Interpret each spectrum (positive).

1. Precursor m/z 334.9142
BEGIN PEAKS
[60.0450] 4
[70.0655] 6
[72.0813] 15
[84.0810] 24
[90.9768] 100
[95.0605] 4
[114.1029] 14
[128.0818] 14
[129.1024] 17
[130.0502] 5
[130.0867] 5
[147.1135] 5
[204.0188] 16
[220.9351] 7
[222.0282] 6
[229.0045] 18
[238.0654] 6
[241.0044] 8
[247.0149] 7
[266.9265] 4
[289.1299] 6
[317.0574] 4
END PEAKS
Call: Fragments with one fitting formula: 130.0867 C6H12NO2+, 130.0502 C5H8NO3+, 128.0818 C5H10N3O+, 84.0810 C5H10N+, 72.0813 C4H10N+, 70.0655 C4H8N+. Often a marker: 84.0810 (lysine or pipecolate immonium); isomers are possible. Observed at 15 s.

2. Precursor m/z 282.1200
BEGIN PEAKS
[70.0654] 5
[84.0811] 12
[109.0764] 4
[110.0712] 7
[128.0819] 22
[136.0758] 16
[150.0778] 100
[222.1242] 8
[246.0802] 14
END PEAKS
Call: Best ion formula, uncertain: C11H16N5O4+. Class: Purine nucleosides. Confidence 0.68. Observed at 20 s.
Peak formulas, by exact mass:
  m/z 150.0778 C6H8N5+ (C5H8O4 lost)
  m/z 136.0758 C8H10NO+ (C3H6N4O3 lost)
  m/z 128.0819 C5H10N3O+ (C6H6N2O3 lost)
  m/z 110.0712 C5H8N3+ (C6H8N2O4 lost)
  m/z 109.0764 C6H9N2+ (C5H7N3O4 lost)
  m/z 84.0811 C5H10N+ (C6H6N4O4 lost)
  m/z 70.0654 C4H8N+

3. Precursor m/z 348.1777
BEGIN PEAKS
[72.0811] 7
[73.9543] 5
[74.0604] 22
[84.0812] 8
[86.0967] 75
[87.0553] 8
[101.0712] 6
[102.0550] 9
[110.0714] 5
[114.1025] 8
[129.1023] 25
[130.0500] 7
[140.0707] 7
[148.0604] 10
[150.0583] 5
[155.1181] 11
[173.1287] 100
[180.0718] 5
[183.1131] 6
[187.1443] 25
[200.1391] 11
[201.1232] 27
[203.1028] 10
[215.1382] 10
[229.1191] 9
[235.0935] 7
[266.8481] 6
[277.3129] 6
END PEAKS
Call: Fragments with one fitting formula: 155.1181 C8H15N2O+, 130.0500 C5H8NO3+, 114.1025 C5H12N3+, 102.0550 C4H8NO2+, 101.0712 C4H9N2O+, 87.0553 C3H7N2O+, 86.0967 C5H12N+, 84.0812 C5H10N+, 74.0604 C3H8NO+, 72.0811 C4H10N+. Often a marker: 86.0967 (leucine or isoleucine immonium); isomers are possible. Observed at 29 s.

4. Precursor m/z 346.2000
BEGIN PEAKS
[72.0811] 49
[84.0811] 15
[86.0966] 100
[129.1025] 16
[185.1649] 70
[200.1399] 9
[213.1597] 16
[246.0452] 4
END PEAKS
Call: Fragments with one fitting formula: 129.1025 C6H13N2O+, 86.0966 C5H12N+, 84.0811 C5H10N+, 72.0811 C4H10N+. Often a marker: 86.0966 (leucine or isoleucine immonium), 84.0811 (lysine or pipecolate immonium); isomers are possible. Observed at 32 s.

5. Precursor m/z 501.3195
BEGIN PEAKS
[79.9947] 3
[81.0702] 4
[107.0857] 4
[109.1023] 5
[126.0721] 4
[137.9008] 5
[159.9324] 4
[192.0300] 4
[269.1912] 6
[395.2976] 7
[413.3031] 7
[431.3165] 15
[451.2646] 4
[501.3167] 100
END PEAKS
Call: Fragments with one fitting formula: 107.0857 C8H11+, 81.0702 C6H9+. Observed at 220 s.

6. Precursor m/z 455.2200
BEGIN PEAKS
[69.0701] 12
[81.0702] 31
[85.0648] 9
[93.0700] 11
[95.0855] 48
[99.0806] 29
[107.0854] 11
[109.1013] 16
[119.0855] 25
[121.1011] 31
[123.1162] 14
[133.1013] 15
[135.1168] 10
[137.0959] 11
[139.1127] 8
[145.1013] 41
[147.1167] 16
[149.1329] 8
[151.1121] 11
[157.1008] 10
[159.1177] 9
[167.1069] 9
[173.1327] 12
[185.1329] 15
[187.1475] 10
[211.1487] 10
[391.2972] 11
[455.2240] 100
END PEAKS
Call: Fragments with one fitting formula: 173.1327 C13H17+, 159.1177 C12H15+, 157.1008 C12H13+, 151.1121 C10H15O+, 149.1329 C11H17+, 147.1167 C11H15+, 145.1013 C11H13+, 139.1127 C9H15O+, 135.1168 C10H15+, 133.1013 C10H13+, 123.1162 C9H15+, 121.1011 C9H13+, 119.0855 C9H11+, 109.1013 C8H13+, 107.0854 C8H11+, 99.0806 C6H11O+, 95.0855 C7H11+, 93.0700 C7H9+, 81.0702 C6H9+, 69.0701 C5H9+. Observed at 279 s.

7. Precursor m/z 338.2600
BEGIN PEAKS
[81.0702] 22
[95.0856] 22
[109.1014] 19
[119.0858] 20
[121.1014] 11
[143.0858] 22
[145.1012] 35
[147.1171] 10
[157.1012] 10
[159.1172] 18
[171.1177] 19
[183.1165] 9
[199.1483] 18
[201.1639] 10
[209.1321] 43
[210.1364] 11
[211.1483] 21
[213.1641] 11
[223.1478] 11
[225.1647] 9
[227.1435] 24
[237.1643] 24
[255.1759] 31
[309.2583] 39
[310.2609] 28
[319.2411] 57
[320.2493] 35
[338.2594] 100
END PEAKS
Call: Losses from the precursor: H2O to 320.2493. Fragments with one fitting formula: 171.1177 C13H15+, 159.1172 C12H15+, 157.1012 C12H13+, 147.1171 C11H15+, 145.1012 C11H13+, 143.0858 C11H11+, 121.1014 C9H13+, 119.0858 C9H11+, 109.1014 C8H13+, 95.0856 C7H11+, 81.0702 C6H9+. Observed at 328 s.

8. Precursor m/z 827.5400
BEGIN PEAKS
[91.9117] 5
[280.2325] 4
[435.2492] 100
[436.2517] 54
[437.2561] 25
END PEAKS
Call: Best ion formula, uncertain: C50H76NaO8+. This ion alone may not settle the call. Confidence 0.54. Observed at 348 s.
Peak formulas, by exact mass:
  m/z 435.2492 C26H36NaO4+

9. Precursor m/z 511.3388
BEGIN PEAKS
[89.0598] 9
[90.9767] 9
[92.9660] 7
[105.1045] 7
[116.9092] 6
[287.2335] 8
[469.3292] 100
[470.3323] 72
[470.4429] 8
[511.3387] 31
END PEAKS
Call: Best ion formula, uncertain: C30H48NaO5+. Confidence 0.74. Observed at 424 s.
Peak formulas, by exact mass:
  m/z 511.3387 C30H48NaO5+ precursor
  m/z 469.3292 C28H46NaO4+ (C2H2O lost)
  m/z 287.2335 C18H32NaO+

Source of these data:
Sample origin: Rattus norvegicus
Mass spectrometer: Q Exactive
Preparation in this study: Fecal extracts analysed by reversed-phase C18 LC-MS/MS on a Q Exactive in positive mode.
Treatment: control diet
Material: feces
Setting: normal light-dark cycle
Study: ONR Primary - Rat - fecal
